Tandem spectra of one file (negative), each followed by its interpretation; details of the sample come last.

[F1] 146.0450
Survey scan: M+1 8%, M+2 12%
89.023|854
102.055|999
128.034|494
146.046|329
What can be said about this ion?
Ion C5H8NO4-, likely [M-H]- of C5H9NO4; structure open. Retention 1.4 min. Collision energy 40.
Annotated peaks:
  89.023: C3H5O3- (loss of C2H3NO)
  102.055: C4H8NO2- (loss of CO2)
  128.034: C5H6NO3- (loss of H2O)
  146.046: C5H8NO4- precursor
Possible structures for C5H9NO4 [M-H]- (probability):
  0.39 glutamic acid, NC(CCC(=O)O)C(=O)O
  0.61 not listed

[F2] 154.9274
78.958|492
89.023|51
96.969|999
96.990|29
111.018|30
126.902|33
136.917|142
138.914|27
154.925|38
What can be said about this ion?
Reads as inorganic or metal-containing ion. Retention 1.4 min. Collision energy 40.

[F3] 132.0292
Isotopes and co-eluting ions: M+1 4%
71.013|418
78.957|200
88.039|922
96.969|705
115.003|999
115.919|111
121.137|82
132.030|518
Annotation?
Precursor loses NH3 to 115.003, CO2 to 88.039. Retention 1.4 min. Collision energy 40.

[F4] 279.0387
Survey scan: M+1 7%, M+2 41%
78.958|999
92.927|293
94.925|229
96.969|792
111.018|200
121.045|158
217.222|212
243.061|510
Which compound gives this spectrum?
Reads as inorganic or metal-containing ion. Retention 1.4 min. Collision energy 40.

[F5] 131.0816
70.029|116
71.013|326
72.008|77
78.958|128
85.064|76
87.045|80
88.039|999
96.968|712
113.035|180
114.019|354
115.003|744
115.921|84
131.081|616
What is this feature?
Ion C5H11N2O2-, likely [M-H]- of C5H12N2O2; structure open. The spectrum may be mixed. Retention 1.4 min. Collision energy 40.

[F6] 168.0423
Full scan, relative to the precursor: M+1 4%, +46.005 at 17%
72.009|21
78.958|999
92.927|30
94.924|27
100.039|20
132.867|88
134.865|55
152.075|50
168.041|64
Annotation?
Tentative composition C4H11NO4P-. Retention 1.4 min. Collision energy 40.
Annotated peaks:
  78.958: O3P- (loss of C4H11NO)
  168.041: C4H11NO4P- precursor
Possible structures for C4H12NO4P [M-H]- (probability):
  0.41 Demanyl phosphate, CN(C)CCOP(=O)(O)O
  0.59 not listed

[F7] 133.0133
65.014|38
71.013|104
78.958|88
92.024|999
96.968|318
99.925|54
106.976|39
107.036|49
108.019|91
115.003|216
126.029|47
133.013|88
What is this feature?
Tentative composition C4H5O5-. This scan alone may not settle the call. Much of the strong signal is not assigned to this ion. The spectrum may be mixed. Retention 1.4 min. Collision energy 40.

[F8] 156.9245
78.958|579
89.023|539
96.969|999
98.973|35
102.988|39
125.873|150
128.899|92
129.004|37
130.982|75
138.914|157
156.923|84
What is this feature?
Reads as inorganic or metal-containing ion. Retention 1.4 min. Collision energy 40.

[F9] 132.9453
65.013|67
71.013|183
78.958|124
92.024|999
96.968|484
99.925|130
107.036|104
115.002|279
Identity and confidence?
Precursor loses HCl to 96.968. Retention 1.4 min. Collision energy 40.

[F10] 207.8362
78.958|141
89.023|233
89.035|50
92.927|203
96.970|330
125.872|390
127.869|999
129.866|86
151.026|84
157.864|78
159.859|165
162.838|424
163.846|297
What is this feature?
Reads as inorganic or metal-containing ion. Retention 1.4 min. Collision energy 40.

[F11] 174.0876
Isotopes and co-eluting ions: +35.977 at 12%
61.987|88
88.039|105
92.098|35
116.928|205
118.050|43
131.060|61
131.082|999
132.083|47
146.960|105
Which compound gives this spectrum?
[M-H]- of C6H13N3O3; best candidate, uncertain: Citrulline, NC(=O)NCCCC(N)C(=O)O. Likely class: Carboxylic acids and derivatives. Retention 1.4 min. Collision energy 40.
Annotated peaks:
  118.050: C4H8NO3- (loss of C2H4N2)
  131.082: C5H11N2O2- (loss of HNCO)
Possible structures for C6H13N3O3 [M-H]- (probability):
  0.53 Citrulline, NC(=O)NCCCC(N)C(=O)O
  0.47 not listed

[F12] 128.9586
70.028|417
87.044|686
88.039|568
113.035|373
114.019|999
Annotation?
Tentative composition C3HN2S2-. This scan alone may not settle the call. Much of the strong signal is not assigned to this ion. Retention 1.4 min. Collision energy 40.

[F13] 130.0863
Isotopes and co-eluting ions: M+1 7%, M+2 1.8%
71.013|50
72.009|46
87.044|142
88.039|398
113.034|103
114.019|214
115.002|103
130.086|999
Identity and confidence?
Ion C6H12NO2-, likely [M-H]- of C6H13NO2; structure open. Retention 1.4 min. Collision energy 40.
Annotated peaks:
  71.013: C3H3O2- (loss of C3H9N)
  72.009: C2H2NO2- (loss of C4H10)
  87.044: C4H7O2- (loss of C2H5N)
  88.039: C3H6NO2- (loss of C3H6)
  130.086: C6H12NO2- precursor

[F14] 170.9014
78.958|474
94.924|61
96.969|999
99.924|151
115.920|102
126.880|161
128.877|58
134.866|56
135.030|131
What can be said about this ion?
Reads as inorganic or metal-containing ion. Retention 1.4 min. Collision energy 40.

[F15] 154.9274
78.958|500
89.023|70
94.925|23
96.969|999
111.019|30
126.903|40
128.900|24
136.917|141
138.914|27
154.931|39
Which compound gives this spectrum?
Reads as inorganic or metal-containing ion. Retention 1.4 min. Collision energy 40.

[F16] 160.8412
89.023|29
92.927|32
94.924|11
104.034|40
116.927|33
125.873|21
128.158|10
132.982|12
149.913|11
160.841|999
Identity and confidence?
Reads as inorganic or metal-containing ion. Retention 1.4 min. Collision energy 40.

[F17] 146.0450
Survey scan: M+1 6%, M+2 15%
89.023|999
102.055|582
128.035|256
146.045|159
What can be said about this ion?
Ion C5H8NO4-, likely [M-H]- of C5H9NO4; structure open. Retention 1.4 min. Collision energy 40.
Annotated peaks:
  89.023: C3H5O3- (loss of C2H3NO)
  102.055: C4H8NO2- (loss of CO2)
  128.035: C5H6NO3- (loss of H2O)
  146.045: C5H8NO4- precursor
Possible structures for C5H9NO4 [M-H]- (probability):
  0.39 glutamic acid, NC(CCC(=O)O)C(=O)O
  0.61 not listed

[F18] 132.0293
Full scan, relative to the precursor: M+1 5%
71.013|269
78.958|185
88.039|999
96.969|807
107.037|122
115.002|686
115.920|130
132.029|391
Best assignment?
[M-H]- of C4H7NO4; best candidate, uncertain: Aspartic acid, NC(CC(=O)O)C(=O)O. Likely class: Carboxylic acids and derivatives. Retention 1.4 min. Collision energy 40.
Annotated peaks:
  71.013: C3H3O2- (loss of CH3NO2)
  88.039: C3H6NO2- (loss of CO2)
  115.002: C4H3O4- (loss of NH3)
  132.029: C4H6NO4- precursor
Possible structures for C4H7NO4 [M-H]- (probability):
  0.66 Aspartic acid, NC(CC(=O)O)C(=O)O
  0.34 not listed

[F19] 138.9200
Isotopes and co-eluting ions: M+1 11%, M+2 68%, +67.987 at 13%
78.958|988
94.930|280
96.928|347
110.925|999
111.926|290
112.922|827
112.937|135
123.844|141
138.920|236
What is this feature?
Reads as inorganic or metal-containing ion. Retention 1.4 min. Collision energy 40.

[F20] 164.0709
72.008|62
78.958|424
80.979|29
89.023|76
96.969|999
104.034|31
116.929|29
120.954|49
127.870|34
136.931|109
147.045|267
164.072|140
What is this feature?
Composition C9H10NO2-; not identified further. This scan alone may not settle the call. Much of the strong signal is not assigned to this ion. The spectrum may be mixed. Retention 1.4 min. Collision energy 40.

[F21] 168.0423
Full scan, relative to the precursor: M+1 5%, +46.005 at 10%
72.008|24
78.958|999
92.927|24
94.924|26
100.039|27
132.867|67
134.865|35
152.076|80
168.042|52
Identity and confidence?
Tentative composition C4H11NO4P-. Retention 1.4 min. Collision energy 40.
Annotated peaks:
  78.958: O3P- (loss of C4H11NO)
  168.042: C4H11NO4P- precursor
Possible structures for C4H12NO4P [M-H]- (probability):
  0.41 Demanyl phosphate, CN(C)CCOP(=O)(O)O
  0.59 not listed

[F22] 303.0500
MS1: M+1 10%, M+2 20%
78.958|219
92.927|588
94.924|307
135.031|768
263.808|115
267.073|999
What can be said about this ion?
Ion C10H12ClN4O5-, likely [M+Cl]- of C10H12N4O5; structure open. Retention 1.4 min. Collision energy 40.

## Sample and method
Species: Homo sapiens
Acquired on: Thermo Q Exactive HF-X Orbitrap
This injection: material: gastric cancer cells; strain: SNU-668 Erastin-resistant; method: negative ion mode; genotype: non-targeting control shRNA; treatment: Control
Title: Metabolomic Profiling of Gastric Cancer Post-ESRP1 Gene Knockout
Accession: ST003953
